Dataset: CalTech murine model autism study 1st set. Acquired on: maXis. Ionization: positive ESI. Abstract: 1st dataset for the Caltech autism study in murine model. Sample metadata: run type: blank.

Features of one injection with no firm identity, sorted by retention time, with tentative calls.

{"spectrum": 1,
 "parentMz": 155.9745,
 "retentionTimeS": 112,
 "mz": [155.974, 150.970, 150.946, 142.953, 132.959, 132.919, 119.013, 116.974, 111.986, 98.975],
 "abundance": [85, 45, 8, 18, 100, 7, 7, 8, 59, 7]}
Reads as inorganic or metal-containing ion. Estimated probability 0.80.

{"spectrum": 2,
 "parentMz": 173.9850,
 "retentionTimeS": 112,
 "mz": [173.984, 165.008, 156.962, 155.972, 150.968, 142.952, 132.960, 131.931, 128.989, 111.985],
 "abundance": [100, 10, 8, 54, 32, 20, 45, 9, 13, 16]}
Reads as inorganic or metal-containing ion. Estimated probability 0.80.

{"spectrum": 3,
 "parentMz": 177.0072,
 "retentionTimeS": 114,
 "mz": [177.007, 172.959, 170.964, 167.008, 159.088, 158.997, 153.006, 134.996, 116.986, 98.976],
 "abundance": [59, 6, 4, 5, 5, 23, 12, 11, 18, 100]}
Reads as inorganic or metal-containing ion. Estimated probability 0.80.

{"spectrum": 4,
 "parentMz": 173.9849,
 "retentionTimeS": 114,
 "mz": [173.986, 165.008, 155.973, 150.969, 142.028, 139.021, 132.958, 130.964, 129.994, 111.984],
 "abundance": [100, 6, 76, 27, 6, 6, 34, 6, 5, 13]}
Reads as inorganic or metal-containing ion. Estimated probability 0.80.

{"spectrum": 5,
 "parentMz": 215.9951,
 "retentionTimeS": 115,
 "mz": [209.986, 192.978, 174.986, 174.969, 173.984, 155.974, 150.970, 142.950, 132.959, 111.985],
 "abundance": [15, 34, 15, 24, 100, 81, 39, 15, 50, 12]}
Reads as inorganic or metal-containing ion. Estimated probability 0.80.

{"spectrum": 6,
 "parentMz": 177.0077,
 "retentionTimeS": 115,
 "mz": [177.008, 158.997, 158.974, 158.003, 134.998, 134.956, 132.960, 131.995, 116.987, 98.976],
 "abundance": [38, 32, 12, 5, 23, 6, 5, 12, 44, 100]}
Reads as inorganic or metal-containing ion. Estimated probability 0.80.

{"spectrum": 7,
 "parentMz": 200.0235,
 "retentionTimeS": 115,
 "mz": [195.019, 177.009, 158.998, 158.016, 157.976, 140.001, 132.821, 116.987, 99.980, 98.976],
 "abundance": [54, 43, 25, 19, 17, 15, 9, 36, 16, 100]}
Probably not a sample metabolite as such: calcium adduct ion, CaC6H10NO4+. Estimated probability 0.97.

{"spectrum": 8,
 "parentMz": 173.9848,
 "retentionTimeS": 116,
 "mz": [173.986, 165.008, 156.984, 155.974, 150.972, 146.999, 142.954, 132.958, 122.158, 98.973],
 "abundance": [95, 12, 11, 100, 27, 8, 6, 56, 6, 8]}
Reads as inorganic or metal-containing ion. Estimated probability 0.80.

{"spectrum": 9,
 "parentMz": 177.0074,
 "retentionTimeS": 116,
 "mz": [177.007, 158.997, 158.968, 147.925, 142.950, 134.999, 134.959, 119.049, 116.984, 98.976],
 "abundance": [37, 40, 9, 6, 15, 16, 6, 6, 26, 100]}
Reads as inorganic or metal-containing ion. Estimated probability 0.80.

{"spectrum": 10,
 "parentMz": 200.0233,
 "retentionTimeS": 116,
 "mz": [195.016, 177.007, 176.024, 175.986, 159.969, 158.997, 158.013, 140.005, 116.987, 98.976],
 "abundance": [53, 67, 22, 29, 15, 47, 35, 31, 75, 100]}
Probably not a sample metabolite as such: calcium adduct ion, CaC6H10NO4+. Estimated probability 0.97.

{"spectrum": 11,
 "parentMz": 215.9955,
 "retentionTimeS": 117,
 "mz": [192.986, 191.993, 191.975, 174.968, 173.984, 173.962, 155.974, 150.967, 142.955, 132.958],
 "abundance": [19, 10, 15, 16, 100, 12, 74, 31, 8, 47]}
Reads as inorganic or metal-containing ion. Estimated probability 0.80.

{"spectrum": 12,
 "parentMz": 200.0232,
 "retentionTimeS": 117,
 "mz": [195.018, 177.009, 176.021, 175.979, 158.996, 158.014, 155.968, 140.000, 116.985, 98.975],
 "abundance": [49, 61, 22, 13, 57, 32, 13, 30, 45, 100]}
Probably not a sample metabolite as such: calcium adduct ion, CaC6H10NO4+. Estimated probability 0.97.

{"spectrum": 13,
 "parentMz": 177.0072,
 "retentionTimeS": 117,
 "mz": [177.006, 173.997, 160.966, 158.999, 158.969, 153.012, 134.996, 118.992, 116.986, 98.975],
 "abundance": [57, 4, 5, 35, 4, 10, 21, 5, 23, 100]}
Reads as inorganic or metal-containing ion. Estimated probability 0.80.

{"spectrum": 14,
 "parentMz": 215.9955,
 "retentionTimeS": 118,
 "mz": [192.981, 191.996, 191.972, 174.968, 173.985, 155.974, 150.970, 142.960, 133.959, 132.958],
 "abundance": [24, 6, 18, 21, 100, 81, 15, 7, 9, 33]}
Reads as inorganic or metal-containing ion. Estimated probability 0.80.

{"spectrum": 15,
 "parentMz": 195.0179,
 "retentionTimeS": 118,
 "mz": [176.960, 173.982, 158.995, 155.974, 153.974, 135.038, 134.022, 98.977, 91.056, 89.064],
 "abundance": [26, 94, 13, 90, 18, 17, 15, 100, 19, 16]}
Reads as inorganic or metal-containing ion. This scan alone may not settle the call. Estimated probability 0.78.

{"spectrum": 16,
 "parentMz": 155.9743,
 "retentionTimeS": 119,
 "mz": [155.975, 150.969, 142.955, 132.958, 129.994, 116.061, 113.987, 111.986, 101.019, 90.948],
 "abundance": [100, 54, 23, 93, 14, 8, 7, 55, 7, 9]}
Reads as inorganic or metal-containing ion. Estimated probability 0.80.

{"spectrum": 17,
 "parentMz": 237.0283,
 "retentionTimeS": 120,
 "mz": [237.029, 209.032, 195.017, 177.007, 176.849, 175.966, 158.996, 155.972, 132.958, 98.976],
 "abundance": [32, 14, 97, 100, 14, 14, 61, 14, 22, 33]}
Reads as metal adduct ion. This scan alone may not settle the call. Estimated probability 0.79.

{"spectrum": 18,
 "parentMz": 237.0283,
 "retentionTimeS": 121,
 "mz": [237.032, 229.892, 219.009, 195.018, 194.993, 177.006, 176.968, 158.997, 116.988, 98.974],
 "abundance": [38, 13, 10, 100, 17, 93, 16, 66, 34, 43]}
Reads as metal adduct ion. This scan alone may not settle the call. Estimated probability 0.78.

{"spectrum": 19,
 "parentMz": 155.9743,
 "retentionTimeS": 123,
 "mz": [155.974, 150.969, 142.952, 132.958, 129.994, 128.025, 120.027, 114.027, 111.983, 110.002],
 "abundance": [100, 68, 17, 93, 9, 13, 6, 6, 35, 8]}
Reads as inorganic or metal-containing ion. Estimated probability 0.80.

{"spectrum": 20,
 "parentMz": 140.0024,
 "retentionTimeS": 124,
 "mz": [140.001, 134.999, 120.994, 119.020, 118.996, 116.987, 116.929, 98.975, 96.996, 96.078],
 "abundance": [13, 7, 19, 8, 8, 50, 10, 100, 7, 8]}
Reads as inorganic or metal-containing ion. Estimated probability 0.80.

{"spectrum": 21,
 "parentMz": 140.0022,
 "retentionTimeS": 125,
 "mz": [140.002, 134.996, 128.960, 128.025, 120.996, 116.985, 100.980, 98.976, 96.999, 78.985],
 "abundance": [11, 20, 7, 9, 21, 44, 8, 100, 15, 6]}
Reads as inorganic or metal-containing ion. Estimated probability 0.80.

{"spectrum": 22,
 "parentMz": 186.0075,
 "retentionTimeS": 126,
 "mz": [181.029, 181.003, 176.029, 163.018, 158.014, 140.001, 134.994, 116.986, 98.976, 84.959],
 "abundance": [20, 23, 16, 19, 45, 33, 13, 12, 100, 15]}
Probably not a sample metabolite as such: calcium adduct ion, CaC6H7N2ONa+. Estimated probability 0.91.

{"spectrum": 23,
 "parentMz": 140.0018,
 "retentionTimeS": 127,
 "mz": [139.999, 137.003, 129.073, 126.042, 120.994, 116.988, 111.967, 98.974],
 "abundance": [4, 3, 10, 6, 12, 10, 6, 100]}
Reads as inorganic or metal-containing ion. Estimated probability 0.80.

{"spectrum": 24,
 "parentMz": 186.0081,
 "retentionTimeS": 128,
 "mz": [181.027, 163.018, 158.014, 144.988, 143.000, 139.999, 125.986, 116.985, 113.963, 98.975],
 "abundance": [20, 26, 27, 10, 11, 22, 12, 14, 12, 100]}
Probably not a sample metabolite as such: calcium adduct ion, CaC6H7N2ONa+. This scan alone may not settle the call. Estimated probability 0.89.

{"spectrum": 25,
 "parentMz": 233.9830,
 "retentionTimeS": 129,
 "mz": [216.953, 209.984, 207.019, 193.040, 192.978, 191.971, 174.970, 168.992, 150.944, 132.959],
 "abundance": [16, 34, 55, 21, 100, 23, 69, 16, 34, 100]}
Ion formula probably C7H6Cl2N3O2+. Much of the strong signal is not assigned to this ion.

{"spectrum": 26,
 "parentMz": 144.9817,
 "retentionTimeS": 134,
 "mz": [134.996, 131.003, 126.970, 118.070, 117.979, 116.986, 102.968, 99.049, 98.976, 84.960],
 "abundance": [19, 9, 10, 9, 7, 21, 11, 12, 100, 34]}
Reads as inorganic or metal-containing ion. Estimated probability 0.80.

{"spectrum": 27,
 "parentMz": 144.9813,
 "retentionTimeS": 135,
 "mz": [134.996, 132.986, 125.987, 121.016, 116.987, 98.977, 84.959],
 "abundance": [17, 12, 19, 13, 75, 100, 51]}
Reads as inorganic or metal-containing ion. Estimated probability 0.80.

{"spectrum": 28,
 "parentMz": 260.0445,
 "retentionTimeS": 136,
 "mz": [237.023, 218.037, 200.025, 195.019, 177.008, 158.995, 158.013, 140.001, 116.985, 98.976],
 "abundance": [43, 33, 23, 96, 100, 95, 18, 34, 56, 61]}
Probably not a sample metabolite as such: calcium adduct ion, CaC8H14NO6+. Estimated probability 0.95.

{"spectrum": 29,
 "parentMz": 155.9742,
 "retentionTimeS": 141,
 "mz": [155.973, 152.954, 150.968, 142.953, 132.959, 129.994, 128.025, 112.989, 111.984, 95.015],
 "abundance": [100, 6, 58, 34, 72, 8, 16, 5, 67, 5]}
Reads as inorganic or metal-containing ion. Estimated probability 0.80.

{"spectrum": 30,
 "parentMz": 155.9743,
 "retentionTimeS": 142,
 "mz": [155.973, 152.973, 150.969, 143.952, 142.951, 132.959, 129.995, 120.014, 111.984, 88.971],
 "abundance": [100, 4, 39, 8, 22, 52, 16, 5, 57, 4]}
Reads as inorganic or metal-containing ion. Estimated probability 0.80.
